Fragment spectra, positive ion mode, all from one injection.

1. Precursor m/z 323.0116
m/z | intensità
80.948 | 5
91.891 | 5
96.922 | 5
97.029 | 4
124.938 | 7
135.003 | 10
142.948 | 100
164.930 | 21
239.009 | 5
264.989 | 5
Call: Reads as inorganic or metal-containing ion. Confidence 0.80. It comes off at 0.8 min.

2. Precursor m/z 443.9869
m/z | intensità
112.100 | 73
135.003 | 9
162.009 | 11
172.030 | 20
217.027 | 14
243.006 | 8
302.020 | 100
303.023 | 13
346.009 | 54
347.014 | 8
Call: Losses from the precursor: H3PO4 to 346.009. It comes off at 0.8 min.

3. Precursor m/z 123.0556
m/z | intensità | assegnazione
62.990 | 2 | 
79.018 | 3 | C5H3O+
80.050 | 8 | C5H6N+
81.045 | 2 | C4H5N2+
88.023 | 2 | 
95.060 | 2 | C5H7N2+
96.044 | 5 | C5H6NO+
100.025 | 3 | 
105.037 | 1 | 
123.056 | 100 | C6H7N2O+ precursor
Call: Ion C6H7N2O+, likely [M+H]+ of C6H6N2O; structure open. Likely class: Pyridines and derivatives. This scan alone may not settle the call. Confidence 0.88. It comes off at 0.8 min.
Structure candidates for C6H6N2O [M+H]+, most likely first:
  Nicotinamide, NC(=O)c1cccnc1 (0.30)
  Isonicotinamide, NC(=O)c1ccncc1 (0.05)
  other (0.65)

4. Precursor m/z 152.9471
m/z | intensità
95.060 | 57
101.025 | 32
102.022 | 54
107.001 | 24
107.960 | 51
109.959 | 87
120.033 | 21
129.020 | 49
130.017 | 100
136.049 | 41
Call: No annotation. It comes off at 0.8 min.

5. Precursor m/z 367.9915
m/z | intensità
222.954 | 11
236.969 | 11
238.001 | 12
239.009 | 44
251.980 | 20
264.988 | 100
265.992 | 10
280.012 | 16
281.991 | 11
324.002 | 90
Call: Reads as metal adduct ion. Confidence 0.78. It comes off at 0.8 min.

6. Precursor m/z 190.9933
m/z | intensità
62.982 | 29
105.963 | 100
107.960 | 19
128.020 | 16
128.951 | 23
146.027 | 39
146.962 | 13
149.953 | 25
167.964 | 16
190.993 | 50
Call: Unassigned. It comes off at 0.8 min.

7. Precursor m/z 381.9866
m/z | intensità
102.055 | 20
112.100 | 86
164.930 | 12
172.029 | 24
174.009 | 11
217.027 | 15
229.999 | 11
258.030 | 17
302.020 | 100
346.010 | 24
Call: Probably not a sample metabolite as such: iron adduct ion, FeC13H12NO9+. Confidence 0.62. It comes off at 0.8 min.

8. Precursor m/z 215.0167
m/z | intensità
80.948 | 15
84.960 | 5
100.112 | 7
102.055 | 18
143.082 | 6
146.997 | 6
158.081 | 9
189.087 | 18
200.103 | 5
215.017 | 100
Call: Not annotated. It comes off at 0.8 min.

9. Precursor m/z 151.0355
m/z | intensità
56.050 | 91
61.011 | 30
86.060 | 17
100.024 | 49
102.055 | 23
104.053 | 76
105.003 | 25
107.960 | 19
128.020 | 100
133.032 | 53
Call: Probably not a sample metabolite as such: magnesium adduct ion, MgC5H7N2O2+. This scan alone may not settle the call. Confidence 0.77. It comes off at 0.8 min.

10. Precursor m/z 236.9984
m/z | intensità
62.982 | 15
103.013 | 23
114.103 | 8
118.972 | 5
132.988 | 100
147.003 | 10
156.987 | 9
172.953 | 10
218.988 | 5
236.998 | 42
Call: Reads as inorganic or metal-containing ion. Confidence 0.80. It comes off at 0.8 min.

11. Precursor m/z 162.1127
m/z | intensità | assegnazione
60.081 | 18 | C3H10N+
74.060 | 10 | C3H8NO+
84.081 | 9 | C5H10N+
103.039 | 21 | C4H7O3+
106.065 | 10 | 
120.066 | 16 | C4H10NO3+
126.055 | 13 | 
130.065 | 14 | 
132.081 | 28 | 
162.113 | 100 | C7H16NO3+ precursor
Call: The ion is C7H16NO3+. Confidence 0.98. It comes off at 0.8 min.

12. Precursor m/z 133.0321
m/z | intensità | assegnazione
58.996 | 7 | C2H3S+
61.011 | 57 | C2H5S+
74.024 | 8 | 
85.011 | 7 | C4H5S+
85.029 | 13 | C4H5O2+
87.026 | 100 | C4H7S+
88.039 | 8 | 
90.055 | 51 | 
115.050 | 8 | 
133.032 | 59 | C5H9O2S+ precursor
Call: [M+H]+ of C5H8O2S; best candidate, uncertain: 3-methylsulfanyloxolan-2-one, CSC1CCOC1=O. Confidence 0.56. It comes off at 0.9 min.
Structure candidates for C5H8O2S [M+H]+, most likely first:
  3-methylsulfanyloxolan-2-one, CSC1CCOC1=O (0.56)
  other (0.44)

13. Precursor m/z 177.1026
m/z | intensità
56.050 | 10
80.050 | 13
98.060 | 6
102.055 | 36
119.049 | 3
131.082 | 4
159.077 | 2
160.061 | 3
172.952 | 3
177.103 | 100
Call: The ion is C10H13N2O+. It comes off at 0.9 min.

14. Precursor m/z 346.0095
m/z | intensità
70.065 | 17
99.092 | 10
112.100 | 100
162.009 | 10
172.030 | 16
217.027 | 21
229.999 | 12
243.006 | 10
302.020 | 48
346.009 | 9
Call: Losses from the precursor: CO2 to 302.020. By mass alone: 99.092 C5H11N2+, 70.065 C4H8N+. Often a marker: 70.065 (proline immonium); isomers are possible. It comes off at 0.9 min.

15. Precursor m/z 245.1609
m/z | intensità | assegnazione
82.065 | 35 | C5H8N+
124.076 | 47 | C7H10NO+
126.055 | 53 | C6H8NO2+
132.066 | 72 | C5H10NO3+
158.081 | 30 | C7H12NO3+
160.061 | 74 | 
168.066 | 27 | 
187.108 | 32 | C8H15N2O3+
229.118 | 29 | 
245.161 | 100 | C10H21N4O3+ precursor
Call: Ion C10H21N4O3+, likely [M+H]+ of C10H20N4O3; structure open. This scan alone may not settle the call. Confidence 0.78. It comes off at 0.9 min.
Structure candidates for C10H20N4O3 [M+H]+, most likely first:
  CN=C(NC)NCCCC(NC(C)=O)C(=O)O (in silico) (0.16)
  other (0.84)

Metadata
Species: Rattus norvegicus
Mass spectrometer: Q Exactive
This injection: sex: male
Data set: Nicotine Feeding Response Metabolomics
Keywords: nicotine, untargetted metabolomics
Accession: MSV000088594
